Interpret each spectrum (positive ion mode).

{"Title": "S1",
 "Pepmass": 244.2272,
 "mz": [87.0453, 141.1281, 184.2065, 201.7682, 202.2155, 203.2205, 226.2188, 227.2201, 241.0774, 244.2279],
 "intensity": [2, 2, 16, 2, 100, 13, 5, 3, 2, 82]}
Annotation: Losses from the precursor: C2H2O to 202.2155, C2H4O2 to 184.2065. Tentative formulas, best first: C14H30NO2+ (score 0.38, explains 27%). Retention time: 316 s.

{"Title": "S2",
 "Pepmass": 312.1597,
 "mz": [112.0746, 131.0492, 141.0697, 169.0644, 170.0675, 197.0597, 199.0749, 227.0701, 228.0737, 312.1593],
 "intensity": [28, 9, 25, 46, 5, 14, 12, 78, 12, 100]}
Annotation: Likely Piperettine, O=C(C=CC=CC=Cc1ccc2c(c1)OCO2)N1CCCCC1 (C19H21NO3, [M+H]+). Likely class: Benzodioxoles. Estimated probability 0.72. Retention time: 324 s.
Structure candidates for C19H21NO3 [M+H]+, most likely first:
Piperettine, O=C(C=CC=CC=Cc1ccc2c(c1)OCO2)N1CCCCC1 (0.72)
none of these (0.28)
Fragment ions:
112.0746 = C6H10NO+ from *C(=O)N1CCCCC1
131.0492 = C9H7O+
141.0697 = C11H9+
169.0644 = C12H9O+
197.0597 = C13H9O2+
199.0749 = C13H11O2+ from *C=CC=CC=Cc1ccc2c(c1)OCO2
227.0701 = C14H11O3+ from *C(=O)C=CC=CC=Cc1ccc2c(c1)OCO2
312.1593 = C19H22NO3+ (precursor)

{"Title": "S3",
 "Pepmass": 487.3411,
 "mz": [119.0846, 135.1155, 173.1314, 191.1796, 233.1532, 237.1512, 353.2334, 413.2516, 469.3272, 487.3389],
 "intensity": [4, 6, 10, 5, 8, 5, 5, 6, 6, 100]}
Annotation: Ion formula probably C30H47O5+. Retention time: 321 s.

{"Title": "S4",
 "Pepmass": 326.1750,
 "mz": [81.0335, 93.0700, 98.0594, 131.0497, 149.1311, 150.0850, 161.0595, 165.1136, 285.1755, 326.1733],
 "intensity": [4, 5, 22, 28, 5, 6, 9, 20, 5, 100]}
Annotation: Ion formula probably C20H24NO3+. Estimated probability 0.86. Retention time: 330 s.
Structure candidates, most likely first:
asnipyrone B, COc1cc(C=CC(C)=CC(C)=Cc2ccccc2)oc(=O)c1 as [M+NH4]+ (0.11)
O=C(C=CC=CCCC=Cc1ccc2c(c1)OCO2)N1CCCC1 as [M+H]+ (0.04)
none of these (0.85)
Fragment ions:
81.0335 = C5H5O+
93.0700 = C7H9+
98.0594 = C5H8NO+
131.0497 = C9H7O+
149.1311 = C11H17+
161.0595 = C10H9O2+
165.1136 = C10H15NO+•
326.1733 = C20H24NO3+ (precursor)

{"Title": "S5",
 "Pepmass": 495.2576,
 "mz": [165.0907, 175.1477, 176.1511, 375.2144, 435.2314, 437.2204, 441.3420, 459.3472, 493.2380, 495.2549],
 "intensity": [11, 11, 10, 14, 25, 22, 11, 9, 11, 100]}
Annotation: Ion formula probably C24H40NaO9+. This scan alone may not settle the call. Retention time: 322 s.

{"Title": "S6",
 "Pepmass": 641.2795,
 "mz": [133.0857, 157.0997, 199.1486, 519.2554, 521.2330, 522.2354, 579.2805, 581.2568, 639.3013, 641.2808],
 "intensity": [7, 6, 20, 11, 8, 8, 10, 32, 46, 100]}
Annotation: Losses from the precursor: C2H4O2 to 581.2568. Small ions: 133.0857 C6H13O3+. Retention time: 317 s.

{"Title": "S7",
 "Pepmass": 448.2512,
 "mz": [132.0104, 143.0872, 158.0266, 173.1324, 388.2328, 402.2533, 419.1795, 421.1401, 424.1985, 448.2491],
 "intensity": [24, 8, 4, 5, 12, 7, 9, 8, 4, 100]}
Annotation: Small ions: 173.1324 C13H17+. Retention time: 328 s.

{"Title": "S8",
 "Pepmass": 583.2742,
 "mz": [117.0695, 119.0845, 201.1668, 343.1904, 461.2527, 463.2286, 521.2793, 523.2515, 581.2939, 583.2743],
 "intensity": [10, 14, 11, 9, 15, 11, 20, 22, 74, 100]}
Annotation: Losses from the precursor: C2H4O2 to 523.2515. Small ions: 117.0695 C9H9+. Retention time: 328 s.

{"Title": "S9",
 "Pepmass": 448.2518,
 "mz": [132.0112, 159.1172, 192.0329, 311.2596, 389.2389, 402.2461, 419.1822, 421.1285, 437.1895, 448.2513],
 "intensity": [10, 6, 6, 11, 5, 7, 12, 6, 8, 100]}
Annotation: Losses from the precursor: CH2O2 to 402.2461. Retention time: 327 s.

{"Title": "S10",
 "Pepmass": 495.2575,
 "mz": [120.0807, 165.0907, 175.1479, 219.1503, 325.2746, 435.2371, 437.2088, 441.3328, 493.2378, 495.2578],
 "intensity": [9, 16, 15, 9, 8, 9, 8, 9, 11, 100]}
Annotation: Small ions: 165.0907 C10H13O2+, 120.0807 C8H10N+. Commonly read as 120.0807 (phenylalanine immonium), though other structures fit. Retention time: 323 s.

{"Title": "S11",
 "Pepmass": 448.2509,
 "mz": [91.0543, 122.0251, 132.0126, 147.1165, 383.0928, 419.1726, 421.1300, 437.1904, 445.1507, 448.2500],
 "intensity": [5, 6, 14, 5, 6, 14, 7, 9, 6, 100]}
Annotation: Small ions: 147.1165 C11H15+, 91.0543 C7H7+. Commonly read as 91.0543 (benzyl or tropylium), though other structures fit. Retention time: 329 s.

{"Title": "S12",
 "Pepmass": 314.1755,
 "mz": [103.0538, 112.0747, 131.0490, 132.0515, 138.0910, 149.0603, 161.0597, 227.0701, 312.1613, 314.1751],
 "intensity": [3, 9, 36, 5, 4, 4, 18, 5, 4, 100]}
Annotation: The ion is C19H24NO3+. This scan alone may not settle the call. Estimated probability 0.97. Retention time: 322 s.
Fragment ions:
103.0538 = C8H7+
112.0747 = C6H10NO+
131.0490 = C9H7O+
138.0910 = C8H12NO+
161.0597 = C10H9O2+
227.0701 = C14H11O3+ loss of C5H13N
314.1751 = C19H24NO3+ (precursor)

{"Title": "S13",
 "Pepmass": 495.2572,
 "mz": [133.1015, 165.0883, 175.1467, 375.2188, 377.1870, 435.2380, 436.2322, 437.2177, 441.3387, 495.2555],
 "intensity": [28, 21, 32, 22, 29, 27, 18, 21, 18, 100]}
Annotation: Ion formula probably C26H39O9+. This scan alone may not settle the call. Retention time: 321 s.

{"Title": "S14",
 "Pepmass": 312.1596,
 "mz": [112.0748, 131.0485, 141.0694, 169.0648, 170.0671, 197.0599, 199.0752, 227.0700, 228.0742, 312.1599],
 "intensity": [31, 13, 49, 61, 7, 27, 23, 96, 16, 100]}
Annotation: Likely Piperettine, O=C(C=CC=CC=Cc1ccc2c(c1)OCO2)N1CCCCC1 (C19H21NO3, [M+H]+). Likely class: Benzodioxoles. Estimated probability 0.72. Retention time: 327 s.
Structure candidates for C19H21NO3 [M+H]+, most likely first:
Piperettine, O=C(C=CC=CC=Cc1ccc2c(c1)OCO2)N1CCCCC1 (0.72)
none of these (0.28)
Fragment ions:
112.0748 = C6H10NO+ from *C(=O)N1CCCCC1
131.0485 = C9H7O+
141.0694 = C11H9+
169.0648 = C12H9O+
197.0599 = C13H9O2+
199.0752 = C13H11O2+ from *C=CC=CC=Cc1ccc2c(c1)OCO2
227.0700 = C14H11O3+ from *C(=O)C=CC=CC=Cc1ccc2c(c1)OCO2
312.1599 = C19H22NO3+ (precursor)

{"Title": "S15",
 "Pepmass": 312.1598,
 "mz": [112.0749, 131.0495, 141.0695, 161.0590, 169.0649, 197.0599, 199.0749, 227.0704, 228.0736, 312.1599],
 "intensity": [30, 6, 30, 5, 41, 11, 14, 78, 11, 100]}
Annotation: Likely Piperettine, O=C(C=CC=CC=Cc1ccc2c(c1)OCO2)N1CCCCC1 (C19H21NO3, [M+H]+). Likely class: Benzodioxoles. Estimated probability 0.72. Retention time: 325 s.
Structure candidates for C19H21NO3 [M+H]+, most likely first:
Piperettine, O=C(C=CC=CC=Cc1ccc2c(c1)OCO2)N1CCCCC1 (0.72)
none of these (0.28)
Fragment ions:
112.0749 = C6H10NO+ from *C(=O)N1CCCCC1
131.0495 = C9H7O+
141.0695 = C11H9+
161.0590 = C10H9O2+
169.0649 = C12H9O+
197.0599 = C13H9O2+
199.0749 = C13H11O2+ from *C=CC=CC=Cc1ccc2c(c1)OCO2
227.0704 = C14H11O3+ from *C(=O)C=CC=CC=Cc1ccc2c(c1)OCO2
312.1599 = C19H22NO3+ (precursor)

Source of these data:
Organism: Homo sapiens
MS platform: maXis impact HD
Method: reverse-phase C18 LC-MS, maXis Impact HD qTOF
Extract: 90% ethanol-water
Material: stool (fecal swab)
Data set: American Gut Phase 1 - Metabolomics
Accession: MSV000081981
